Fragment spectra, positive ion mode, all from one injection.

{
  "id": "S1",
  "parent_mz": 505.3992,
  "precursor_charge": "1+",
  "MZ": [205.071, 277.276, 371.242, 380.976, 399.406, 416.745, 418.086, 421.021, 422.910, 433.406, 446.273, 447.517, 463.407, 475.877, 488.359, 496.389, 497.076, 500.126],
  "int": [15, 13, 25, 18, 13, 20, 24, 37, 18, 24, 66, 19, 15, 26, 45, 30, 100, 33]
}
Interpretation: Best ion formula, uncertain: C30H53N2O4+. This scan alone may not settle the call. Much of the strong signal is not assigned to this ion. Retention 929 s.

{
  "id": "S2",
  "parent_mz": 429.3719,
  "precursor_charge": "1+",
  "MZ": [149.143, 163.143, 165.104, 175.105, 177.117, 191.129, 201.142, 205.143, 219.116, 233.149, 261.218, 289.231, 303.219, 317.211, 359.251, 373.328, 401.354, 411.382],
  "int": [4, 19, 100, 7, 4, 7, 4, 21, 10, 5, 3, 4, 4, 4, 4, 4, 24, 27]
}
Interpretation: The ion is C29H49O2+. This scan alone may not settle the call. Much of the strong signal is not assigned to this ion. Retention 953 s.

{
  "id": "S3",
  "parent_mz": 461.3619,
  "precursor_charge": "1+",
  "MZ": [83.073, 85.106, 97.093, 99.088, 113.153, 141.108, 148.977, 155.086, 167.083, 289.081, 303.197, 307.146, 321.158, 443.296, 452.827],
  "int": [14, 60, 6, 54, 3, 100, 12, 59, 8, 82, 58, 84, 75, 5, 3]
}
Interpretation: Best ion formula, uncertain: C29H49O4+. This scan alone may not settle the call. Much of the strong signal is not assigned to this ion. Retention 956 s.

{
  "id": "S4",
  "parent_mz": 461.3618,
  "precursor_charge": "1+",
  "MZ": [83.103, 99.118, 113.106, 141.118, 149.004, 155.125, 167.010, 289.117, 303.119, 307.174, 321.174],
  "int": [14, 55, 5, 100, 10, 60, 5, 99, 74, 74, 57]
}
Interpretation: The ion is C29H49O4+. This scan alone may not settle the call. Much of the strong signal is not assigned to this ion. Retention 965 s.

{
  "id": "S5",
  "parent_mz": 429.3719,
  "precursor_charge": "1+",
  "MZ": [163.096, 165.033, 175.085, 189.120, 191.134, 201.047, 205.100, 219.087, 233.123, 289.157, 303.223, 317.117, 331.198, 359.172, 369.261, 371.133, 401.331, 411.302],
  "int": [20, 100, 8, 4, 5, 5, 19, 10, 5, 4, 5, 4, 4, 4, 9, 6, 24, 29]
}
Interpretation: Best ion formula, uncertain: C29H49O2+. Retention 921 s.

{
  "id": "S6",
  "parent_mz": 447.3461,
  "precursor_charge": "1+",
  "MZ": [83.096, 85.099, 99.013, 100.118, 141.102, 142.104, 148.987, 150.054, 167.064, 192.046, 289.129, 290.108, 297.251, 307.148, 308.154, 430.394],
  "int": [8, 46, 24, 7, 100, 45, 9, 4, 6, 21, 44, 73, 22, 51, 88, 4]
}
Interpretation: Best ion formula, uncertain: C28H47O4+. This scan alone may not settle the call. Much of the strong signal is not assigned to this ion. Retention 889 s.

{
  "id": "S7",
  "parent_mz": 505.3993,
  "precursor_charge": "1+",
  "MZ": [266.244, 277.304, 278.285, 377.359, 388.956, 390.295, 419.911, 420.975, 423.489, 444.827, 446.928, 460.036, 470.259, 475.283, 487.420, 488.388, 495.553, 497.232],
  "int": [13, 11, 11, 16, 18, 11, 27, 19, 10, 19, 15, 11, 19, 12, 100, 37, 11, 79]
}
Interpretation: Best ion formula, uncertain: C30H53N2O4+. This scan alone may not settle the call. Much of the strong signal is not assigned to this ion. Retention 969 s.

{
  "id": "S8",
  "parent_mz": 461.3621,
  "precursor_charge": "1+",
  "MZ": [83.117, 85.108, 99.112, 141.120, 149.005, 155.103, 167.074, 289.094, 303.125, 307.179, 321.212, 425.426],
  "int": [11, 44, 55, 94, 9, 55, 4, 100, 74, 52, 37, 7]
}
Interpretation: The ion is C29H49O4+. This scan alone may not settle the call. Much of the strong signal is not assigned to this ion. Retention 974 s.

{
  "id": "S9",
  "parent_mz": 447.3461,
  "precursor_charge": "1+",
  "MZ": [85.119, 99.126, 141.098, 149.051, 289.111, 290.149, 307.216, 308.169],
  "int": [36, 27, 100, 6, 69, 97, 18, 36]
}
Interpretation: Best ion formula, uncertain: C28H47O4+. This scan alone may not settle the call. Much of the strong signal is not assigned to this ion. Retention 928 s.

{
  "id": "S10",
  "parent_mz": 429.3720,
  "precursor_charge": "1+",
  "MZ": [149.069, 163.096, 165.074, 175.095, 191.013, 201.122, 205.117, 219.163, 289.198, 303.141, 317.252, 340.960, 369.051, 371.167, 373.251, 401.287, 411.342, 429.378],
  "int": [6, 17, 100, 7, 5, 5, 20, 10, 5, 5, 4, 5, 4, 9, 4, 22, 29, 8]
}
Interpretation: The ion is C29H49O2+. This scan alone may not settle the call. Much of the strong signal is not assigned to this ion. Retention 963 s.

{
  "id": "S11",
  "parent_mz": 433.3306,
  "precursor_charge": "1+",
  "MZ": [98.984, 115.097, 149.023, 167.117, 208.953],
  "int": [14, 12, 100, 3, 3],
  "ion": ["", "", "C8H5O3+", "", ""]
}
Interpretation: Best ion formula, uncertain: C27H45O4+. Estimated probability 0.58. Retention 925 s.
Candidates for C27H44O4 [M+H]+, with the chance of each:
- 16% 2-O-decyl 1-O-nonyl benzene-1,2-dicarboxylate, CCCCCCCCCCOC(=O)c1ccccc1C(=O)OCCCCCCCCC
- 84% something else

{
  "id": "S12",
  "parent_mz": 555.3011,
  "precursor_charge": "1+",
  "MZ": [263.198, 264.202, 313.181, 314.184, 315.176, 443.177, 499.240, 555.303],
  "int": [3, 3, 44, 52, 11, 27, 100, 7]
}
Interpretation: Formula candidates: C26H43N4O9+ 0.11. Mass differences fit C4H8 to 499.240. Retention 991 s.

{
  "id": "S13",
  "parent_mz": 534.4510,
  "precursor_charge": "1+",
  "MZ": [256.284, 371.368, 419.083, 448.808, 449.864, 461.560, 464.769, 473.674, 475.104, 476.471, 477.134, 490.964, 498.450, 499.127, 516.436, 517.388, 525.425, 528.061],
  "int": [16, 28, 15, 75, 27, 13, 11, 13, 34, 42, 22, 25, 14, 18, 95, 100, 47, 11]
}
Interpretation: Best ion formula, uncertain: C33H60NO4+. This scan alone may not settle the call. Much of the strong signal is not assigned to this ion. Retention 932 s.

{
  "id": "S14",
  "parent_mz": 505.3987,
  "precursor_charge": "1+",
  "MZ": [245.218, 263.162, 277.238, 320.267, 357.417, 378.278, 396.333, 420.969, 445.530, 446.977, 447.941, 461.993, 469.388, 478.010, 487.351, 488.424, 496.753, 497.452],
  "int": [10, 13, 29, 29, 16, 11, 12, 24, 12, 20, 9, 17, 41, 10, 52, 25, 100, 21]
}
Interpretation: Best ion formula, uncertain: C30H53N2O4+. This scan alone may not settle the call. Much of the strong signal is not assigned to this ion. Retention 938 s.

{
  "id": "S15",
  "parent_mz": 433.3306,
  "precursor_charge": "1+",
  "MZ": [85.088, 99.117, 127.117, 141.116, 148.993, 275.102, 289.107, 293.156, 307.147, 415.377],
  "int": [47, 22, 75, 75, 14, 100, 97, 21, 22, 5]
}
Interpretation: Best ion formula, uncertain: C27H45O4+. This scan alone may not settle the call. Much of the strong signal is not assigned to this ion. Retention 881 s.

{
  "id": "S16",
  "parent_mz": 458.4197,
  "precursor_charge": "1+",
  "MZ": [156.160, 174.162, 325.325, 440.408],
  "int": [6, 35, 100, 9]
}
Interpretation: The ion is C27H56NO4+. This scan alone may not settle the call. Retention 897 s.

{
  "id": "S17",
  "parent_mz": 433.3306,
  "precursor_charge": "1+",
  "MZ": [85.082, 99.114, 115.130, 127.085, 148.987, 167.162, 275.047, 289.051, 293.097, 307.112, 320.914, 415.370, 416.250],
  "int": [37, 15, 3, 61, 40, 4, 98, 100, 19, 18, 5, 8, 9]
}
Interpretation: Best ion formula, uncertain: C27H45O4+. This scan alone may not settle the call. Much of the strong signal is not assigned to this ion. Retention 926 s.

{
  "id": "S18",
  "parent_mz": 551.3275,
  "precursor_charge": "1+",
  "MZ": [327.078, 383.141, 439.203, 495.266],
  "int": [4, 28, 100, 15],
  "ion": ["", "C22H24O4P+", "C26H32O4P+", "C30H40O4P+"]
}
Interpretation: [M+H]+ of C34H47O4P; best candidate, uncertain: bis(2,4-ditert-butylphenyl) phenyl phosphate, CC(C)(C)c1ccc(OP(=O)(Oc2ccccc2)Oc2ccc(C(C)(C)C)cc2C(C)(C)C)c(C(C)(C)C)c1. Estimated probability 0.55. Retention 918 s.
Candidates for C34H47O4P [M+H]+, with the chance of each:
- 55% bis(2,4-ditert-butylphenyl) phenyl phosphate, CC(C)(C)c1ccc(OP(=O)(Oc2ccccc2)Oc2ccc(C(C)(C)C)cc2C(C)(C)C)c(C(C)(C)C)c1
- 45% something else

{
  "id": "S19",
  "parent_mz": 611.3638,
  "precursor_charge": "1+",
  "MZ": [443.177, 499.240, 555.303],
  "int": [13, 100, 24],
  "ion": ["C28H28O3P+", "C32H36O3P+", "C36H44O3P+"]
}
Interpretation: Best ion formula, uncertain: C40H52O3P+. Estimated probability 0.66. Retention 987 s.
Candidates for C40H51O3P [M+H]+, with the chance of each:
- 10% CC(C)(C)c1ccc(OP(Oc2ccc(-c3ccccc3)cc2)Oc2ccc(C(C)(C)C)cc2C(C)(C)C)c(C(C)(C)C)c1 (in silico)
- 90% something else

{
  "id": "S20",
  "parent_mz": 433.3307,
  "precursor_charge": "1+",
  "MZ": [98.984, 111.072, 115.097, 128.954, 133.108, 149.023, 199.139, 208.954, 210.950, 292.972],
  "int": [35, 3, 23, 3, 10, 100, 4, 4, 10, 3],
  "ion": ["", "", "", "", "", "C8H5O3+", "", "", "", ""]
}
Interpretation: Best ion formula, uncertain: C27H45O4+. Estimated probability 0.58. Retention 971 s.
Candidates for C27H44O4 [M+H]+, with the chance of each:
- 10% 2-O-decyl 1-O-nonyl benzene-1,2-dicarboxylate, CCCCCCCCCCOC(=O)c1ccccc1C(=O)OCCCCCCCCC
- 90% something else

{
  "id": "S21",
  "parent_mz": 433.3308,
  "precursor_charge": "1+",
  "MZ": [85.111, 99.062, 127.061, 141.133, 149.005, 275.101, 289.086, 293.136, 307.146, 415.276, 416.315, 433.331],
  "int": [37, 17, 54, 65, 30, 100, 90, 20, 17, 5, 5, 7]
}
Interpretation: Best ion formula, uncertain: C27H45O4+. This scan alone may not settle the call. Much of the strong signal is not assigned to this ion. Retention 905 s.

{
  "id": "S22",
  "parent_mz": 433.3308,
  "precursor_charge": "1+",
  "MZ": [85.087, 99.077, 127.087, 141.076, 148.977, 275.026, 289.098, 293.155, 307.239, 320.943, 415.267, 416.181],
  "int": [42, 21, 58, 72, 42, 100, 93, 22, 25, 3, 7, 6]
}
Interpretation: Best ion formula, uncertain: C27H45O4+. This scan alone may not settle the call. Much of the strong signal is not assigned to this ion. Retention 916 s.

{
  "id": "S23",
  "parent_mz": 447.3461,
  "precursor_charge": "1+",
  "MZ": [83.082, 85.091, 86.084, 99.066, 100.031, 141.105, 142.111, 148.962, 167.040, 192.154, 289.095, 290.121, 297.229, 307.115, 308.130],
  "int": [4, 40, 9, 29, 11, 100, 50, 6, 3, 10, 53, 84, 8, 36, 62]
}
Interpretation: Best ion formula, uncertain: C28H47O4+. This scan alone may not settle the call. Much of the strong signal is not assigned to this ion. Retention 908 s.

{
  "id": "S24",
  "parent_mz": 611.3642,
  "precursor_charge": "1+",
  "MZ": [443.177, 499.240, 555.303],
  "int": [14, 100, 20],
  "ion": ["C28H28O3P+", "C32H36O3P+", "C36H44O3P+"]
}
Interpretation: Best ion formula, uncertain: C40H52O3P+. Estimated probability 0.66. Retention 959 s.
Candidates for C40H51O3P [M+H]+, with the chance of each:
- 10% CC(C)(C)c1ccc(OP(Oc2ccc(-c3ccccc3)cc2)Oc2ccc(C(C)(C)C)cc2C(C)(C)C)c(C(C)(C)C)c1 (in silico)
- 90% something else

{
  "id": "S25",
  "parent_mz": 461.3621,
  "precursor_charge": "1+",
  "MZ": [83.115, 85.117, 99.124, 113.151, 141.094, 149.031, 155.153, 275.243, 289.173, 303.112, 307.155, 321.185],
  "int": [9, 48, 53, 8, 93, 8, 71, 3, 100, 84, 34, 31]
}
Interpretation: Best ion formula, uncertain: C29H49O4+. This scan alone may not settle the call. Much of the strong signal is not assigned to this ion. Retention 985 s.

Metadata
Organism: Homo sapiens
MS platform: LTQ Velos ETD
Preparation in this study: Modified Folch (MPLEx) extraction of 200 µL CSF; lipids reconstituted in methanol, CSH C18 UPLC, Velos-ETD Orbitrap, positive mode, HCD and CID fragmentation.
Sample metadata: material: cerebrospinal fluid; method: lipidomics LC-MS/MS positive mode; clinical group: reference population (no known metabolic disease)
Title: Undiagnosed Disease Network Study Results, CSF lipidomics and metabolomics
